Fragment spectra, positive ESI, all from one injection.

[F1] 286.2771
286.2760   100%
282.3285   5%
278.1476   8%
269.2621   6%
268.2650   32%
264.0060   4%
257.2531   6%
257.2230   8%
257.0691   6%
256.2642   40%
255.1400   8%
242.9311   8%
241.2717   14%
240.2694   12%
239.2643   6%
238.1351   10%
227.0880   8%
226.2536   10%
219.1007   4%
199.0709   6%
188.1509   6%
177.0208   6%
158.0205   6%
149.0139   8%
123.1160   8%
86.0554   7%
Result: Ion formula C17H36NO2+; adduct and structure open. A better scan would help confirm this. tR 6.8 min.

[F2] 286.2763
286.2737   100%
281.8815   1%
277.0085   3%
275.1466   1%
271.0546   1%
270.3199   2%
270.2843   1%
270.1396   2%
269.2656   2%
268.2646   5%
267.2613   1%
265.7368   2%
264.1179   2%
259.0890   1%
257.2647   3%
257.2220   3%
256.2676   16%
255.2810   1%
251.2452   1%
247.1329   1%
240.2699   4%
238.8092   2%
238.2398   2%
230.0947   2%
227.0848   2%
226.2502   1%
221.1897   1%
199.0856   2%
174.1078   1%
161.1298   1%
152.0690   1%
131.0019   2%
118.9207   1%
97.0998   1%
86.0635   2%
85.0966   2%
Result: Ion formula probably C17H36NO2+. tR 6.9 min.

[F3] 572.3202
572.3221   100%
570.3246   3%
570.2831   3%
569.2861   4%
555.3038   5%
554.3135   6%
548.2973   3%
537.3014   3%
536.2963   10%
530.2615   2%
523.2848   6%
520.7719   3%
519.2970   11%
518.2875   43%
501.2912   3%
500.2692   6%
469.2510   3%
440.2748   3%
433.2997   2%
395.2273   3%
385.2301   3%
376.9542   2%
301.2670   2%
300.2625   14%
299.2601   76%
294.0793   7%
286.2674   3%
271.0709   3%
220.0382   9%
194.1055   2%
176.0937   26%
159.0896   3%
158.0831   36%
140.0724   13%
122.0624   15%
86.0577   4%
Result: Neutral losses: 2 H2O to 536.2963, 3 H2O to 518.2875. Formula: undetermined. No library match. tR 6.9 min.

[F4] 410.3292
410.3303   25% C24H44NO4+ (precursor)
408.8244   6%
408.3166   12%
408.2744   9%
395.2971   9%
395.2031   5%
392.2001   7%
386.1718   5%
375.2971   7%
365.6892   5%
358.2873   25%
357.2811   100% C24H37O2+ (2 H2O + NH3 lost)
355.8681   5%
352.2115   5%
337.2043   13%
321.2580   8% C24H33+ (H11NO4 lost)
319.1974   5%
309.1454   5%
305.1401   5%
301.2002   7%
285.2347   7%
283.1284   6%
263.1845   6%
261.1835   6%
247.1759   8%
208.1845   5%
207.1214   6%
203.1863   7%
201.1649   5% C15H21+
200.1285   6% C10H18NO3+
199.1519   5%
189.1645   5% C14H21+
174.0926   5% C11H12NO+
163.1491   5% C12H19+
161.0964   5% C11H13O+
119.0834   6%
Result: [M+NH4]+ of C24H40O4; a weak lead is ChenoDeoxyCholic acid, CC(CCC(=O)O)C1CCC2C3C(O)CC4CC(O)CCC4(C)C3CCC12C or something close to it. Likely class: Steroids and steroid derivatives. (p = 0.56). tR 6.9 min.
Structure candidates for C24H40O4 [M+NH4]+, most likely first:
- ChenoDeoxyCholic acid, CC(CCC(=O)O)C1CCC2C3C(O)CC4CC(O)CCC4(C)C3CCC12C (0.07)
- Hyodeoxycholic acid, CC(CCC(=O)O)C1CCC2C3CC(O)C4CC(O)CCC4(C)C3CCC12C (0.06)
- Deoxycholic acid, CC(CCC(=O)O)C1CCC2C3CCC4CC(O)CCC4(C)C3CC(O)C12C (0.03)
- other (0.84)

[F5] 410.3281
408.7583   3%
408.3110   7%
393.2504   5%
369.1934   5%
358.2788   13%
357.2793   100% C24H37O2+ (2 H2O + NH3 lost)
356.2680   4%
355.2617   10%
339.2778   4%
339.2249   10%
337.1626   4%
335.1855   4%
331.2066   4%
329.1398   4%
321.2525   5%
312.2010   3%
302.1636   6%
301.0256   4%
275.1964   3%
247.1719   7%
245.2278   4% C18H29+
243.2029   4%
221.1487   4%
203.1774   5% C15H23+
189.0350   4%
187.1499   4%
179.0642   4%
175.1581   4%
169.1257   4%
165.0891   3%
165.0344   3%
143.0151   4%
135.1108   4%
131.0668   4%
121.0989   4%
118.9190   4%
Result: [M+NH4]+ of C24H40O4; a weak lead is ChenoDeoxyCholic acid, CC(CCC(=O)O)C1CCC2C3C(O)CC4CC(O)CCC4(C)C3CCC12C or something close to it. (p = 0.56). tR 6.8 min.
Structure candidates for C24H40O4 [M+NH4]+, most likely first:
- Hyodeoxycholic acid, CC(CCC(=O)O)C1CCC2C3CC(O)C4CC(O)CCC4(C)C3CCC12C (0.07)
- ChenoDeoxyCholic acid, CC(CCC(=O)O)C1CCC2C3C(O)CC4CC(O)CCC4(C)C3CCC12C (0.04)
- Deoxycholic acid, CC(CCC(=O)O)C1CCC2C3CCC4CC(O)CCC4(C)C3CC(O)C12C (0.03)
- Isodeoxycholic acid, CC(CCC(=O)O)C1CCC2C3C(O)CC4CCCCC4(C)C3CC(O)C12C (0.03)
- other (0.83)

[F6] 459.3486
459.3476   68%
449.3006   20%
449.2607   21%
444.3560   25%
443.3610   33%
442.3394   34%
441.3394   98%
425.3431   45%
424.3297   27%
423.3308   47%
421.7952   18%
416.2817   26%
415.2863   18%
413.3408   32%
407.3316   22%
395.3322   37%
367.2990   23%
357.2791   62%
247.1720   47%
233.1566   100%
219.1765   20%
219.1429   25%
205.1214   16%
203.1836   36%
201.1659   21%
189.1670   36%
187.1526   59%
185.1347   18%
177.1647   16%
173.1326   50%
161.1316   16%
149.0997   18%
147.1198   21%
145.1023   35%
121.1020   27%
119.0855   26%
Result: Ion formula probably C29H47O4+. tR 6.8 min.

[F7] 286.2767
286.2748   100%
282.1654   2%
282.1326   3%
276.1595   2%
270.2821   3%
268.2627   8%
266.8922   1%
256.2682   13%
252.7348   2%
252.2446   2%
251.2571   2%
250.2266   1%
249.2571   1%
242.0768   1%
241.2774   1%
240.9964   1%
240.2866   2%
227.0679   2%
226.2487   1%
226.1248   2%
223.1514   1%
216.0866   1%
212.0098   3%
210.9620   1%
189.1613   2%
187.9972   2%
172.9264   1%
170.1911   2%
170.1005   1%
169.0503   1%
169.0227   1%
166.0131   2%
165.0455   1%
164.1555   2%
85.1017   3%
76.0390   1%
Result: Ion formula C17H36NO2+; adduct and structure open. A better scan would help confirm this. tR 6.9 min.

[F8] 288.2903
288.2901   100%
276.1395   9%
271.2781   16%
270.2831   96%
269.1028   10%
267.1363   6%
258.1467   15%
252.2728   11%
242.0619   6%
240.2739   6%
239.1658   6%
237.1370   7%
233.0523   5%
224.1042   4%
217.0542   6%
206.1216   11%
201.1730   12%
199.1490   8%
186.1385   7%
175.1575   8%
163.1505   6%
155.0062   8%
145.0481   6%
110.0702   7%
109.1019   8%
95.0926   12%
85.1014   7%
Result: Ion formula probably C17H38NO2+. tR 6.8 min.

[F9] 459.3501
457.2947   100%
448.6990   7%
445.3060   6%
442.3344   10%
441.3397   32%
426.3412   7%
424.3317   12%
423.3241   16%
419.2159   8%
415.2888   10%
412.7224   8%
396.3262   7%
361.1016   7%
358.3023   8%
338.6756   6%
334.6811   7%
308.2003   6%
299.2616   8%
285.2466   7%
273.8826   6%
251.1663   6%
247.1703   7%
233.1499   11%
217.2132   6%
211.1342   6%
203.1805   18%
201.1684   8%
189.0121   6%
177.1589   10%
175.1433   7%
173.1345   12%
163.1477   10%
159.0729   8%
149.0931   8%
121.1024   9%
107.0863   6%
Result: Ion formula C29H47O4+; adduct and structure open. A better scan would help confirm this. tR 6.9 min.

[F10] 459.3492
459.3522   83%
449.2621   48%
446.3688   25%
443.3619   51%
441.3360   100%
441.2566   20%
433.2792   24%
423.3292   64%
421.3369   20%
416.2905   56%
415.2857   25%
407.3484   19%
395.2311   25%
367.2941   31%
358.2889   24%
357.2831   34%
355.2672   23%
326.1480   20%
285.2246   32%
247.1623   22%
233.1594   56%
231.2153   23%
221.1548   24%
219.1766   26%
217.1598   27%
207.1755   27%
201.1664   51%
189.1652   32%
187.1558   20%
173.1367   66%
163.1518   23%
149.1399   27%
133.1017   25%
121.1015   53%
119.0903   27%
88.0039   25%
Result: Ion formula probably C29H47O4+. A better scan would help confirm this. Some main peaks are unassigned, so the spectrum may be mixed. tR 6.8 min.

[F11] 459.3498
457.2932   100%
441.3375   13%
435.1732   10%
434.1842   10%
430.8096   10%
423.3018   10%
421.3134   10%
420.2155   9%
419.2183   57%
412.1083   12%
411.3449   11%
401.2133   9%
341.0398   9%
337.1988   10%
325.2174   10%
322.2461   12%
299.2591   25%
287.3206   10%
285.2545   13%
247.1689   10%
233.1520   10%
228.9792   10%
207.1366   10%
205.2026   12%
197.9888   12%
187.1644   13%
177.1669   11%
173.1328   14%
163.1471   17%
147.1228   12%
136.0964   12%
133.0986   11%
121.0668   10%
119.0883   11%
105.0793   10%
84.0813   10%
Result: Ion formula C29H47O4+; adduct and structure open. A better scan would help confirm this. Some main peaks are unassigned, so the spectrum may be mixed. tR 6.9 min.

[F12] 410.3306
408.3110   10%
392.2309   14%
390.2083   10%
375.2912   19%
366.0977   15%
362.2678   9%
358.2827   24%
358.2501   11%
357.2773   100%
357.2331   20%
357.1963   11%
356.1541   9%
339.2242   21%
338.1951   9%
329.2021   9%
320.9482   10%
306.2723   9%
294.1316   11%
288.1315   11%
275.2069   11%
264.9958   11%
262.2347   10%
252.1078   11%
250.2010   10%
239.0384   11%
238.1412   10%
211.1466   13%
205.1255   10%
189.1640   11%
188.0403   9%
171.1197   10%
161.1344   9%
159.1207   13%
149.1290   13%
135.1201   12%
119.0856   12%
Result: Ion formula C24H44NO4+; adduct and structure open. A better scan would help confirm this. tR 6.9 min.

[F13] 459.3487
459.3455   75% C29H47O4+ (precursor)
457.3614   21%
449.2628   28%
443.3517   33%
442.3378   46%
441.3387   78% C29H45O3+ (H2O lost)
425.3411   47%
424.3294   23%
423.3294   46% C29H43O2+ (2 H2O lost)
416.2895   49%
415.2841   44% C26H39O4+ (C3H8 lost)
413.3452   36% C28H45O2+ (CH2O2 lost)
411.7632   21%
396.3362   33%
395.3392   26%
357.2838   62%
247.1702   45% C16H23O2+
234.1597   24%
233.1549   100% C15H21O2+
207.1404   39%
205.1570   23% C14H21O+
203.1818   41%
201.1660   55%
189.1680   29%
188.1538   30%
187.1499   86% C14H19+
177.1637   48% C13H21+
173.1336   46% C13H17+
169.1054   25%
163.1491   25% C12H19+
159.1202   31%
149.1337   33% C11H17+
133.0992   21%
121.0990   20%
119.0851   28% C9H11+
109.1015   31% C8H13+
Result: C29H47O4+; most likely C29H46O4 as [M+H]+. No structure assigned. Likely class: Prenol lipids. (p = 0.79). tR 6.8 min.

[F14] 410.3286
410.3314   11%
408.3136   6%
408.2680   5%
404.6966   3%
403.2588   5%
392.3016   3%
376.3000   6%
375.2878   7% C24H39O3+ (H2O + NH3 lost)
359.2941   6%
358.2856   34%
357.2807   100% C24H37O2+ (2 H2O + NH3 lost)
355.2680   3%
340.2961   3%
339.2690   9% C24H35O+ (H9NO3 lost)
339.2225   6%
284.2265   3%
283.1514   3%
247.1781   5%
243.2132   7%
243.0882   3%
221.1531   6% C14H21O2+
205.1831   3%
201.1651   3%
195.1436   3%
189.1664   6%
177.1598   3%
175.1551   6%
167.1063   4% C10H15O2+
150.1289   3%
150.0914   3%
145.1025   3%
136.0623   3%
135.1183   8% C10H15+
133.1026   5% C10H13+
91.0523   4%
82.0745   4%
Result: [M+NH4]+ of C24H40O4; probably ChenoDeoxyCholic acid, CC(CCC(=O)O)C1CCC2C3C(O)CC4CC(O)CCC4(C)C3CCC12C or a near isomer. (p = 0.72). tR 6.8 min.
Structure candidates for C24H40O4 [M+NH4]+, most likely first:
- CC(CCC(=O)O)C1CCC2C3CCC4CC(O)CCC4(C)C3C(O)CC12C (0.07)
- Deoxycholic acid, CC(CCC(=O)O)C1CCC2C3CCC4CC(O)CCC4(C)C3CC(O)C12C (0.06)
- 11beta,12beta-Dihydroxy-5beta-cholan-24-oic Acid, CC(CCC(=O)O)C1CCC2C3CCC4CCCCC4(C)C3C(O)C(O)C12C (0.06)
- Hyodeoxycholic acid, CC(CCC(=O)O)C1CCC2C3CC(O)C4CC(O)CCC4(C)C3CCC12C (0.06)
- ChenoDeoxyCholic acid, CC(CCC(=O)O)C1CCC2C3C(O)CC4CC(O)CCC4(C)C3CCC12C (0.05)
- other (0.70)

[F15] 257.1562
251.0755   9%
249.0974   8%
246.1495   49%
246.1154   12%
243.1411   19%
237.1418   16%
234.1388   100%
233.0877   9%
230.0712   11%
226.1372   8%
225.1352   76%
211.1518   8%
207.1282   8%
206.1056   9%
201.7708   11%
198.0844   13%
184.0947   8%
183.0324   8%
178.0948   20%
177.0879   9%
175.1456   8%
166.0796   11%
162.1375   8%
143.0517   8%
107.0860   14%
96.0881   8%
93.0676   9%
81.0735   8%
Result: Neutral losses: C3H9N to 198.0844. Small ions: 107.0860 C8H11+. Formula: undetermined. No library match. tR 6.8 min.

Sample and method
Organism: Mus musculus
Mass spectrometer: maXis
Study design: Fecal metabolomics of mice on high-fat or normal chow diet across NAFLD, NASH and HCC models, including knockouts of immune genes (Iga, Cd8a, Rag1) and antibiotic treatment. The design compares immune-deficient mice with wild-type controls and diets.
Sample metadata: method: reverse phase C18, ESI positive, maXis Impact HD; health: obese, CD8KO; time: 6 months; material: feces; genotype: Cd8a knockout; antibiotics: none; extract: ethanol-water (9:1); strain: C57Bl/6; treatment: normal chow diet
Study: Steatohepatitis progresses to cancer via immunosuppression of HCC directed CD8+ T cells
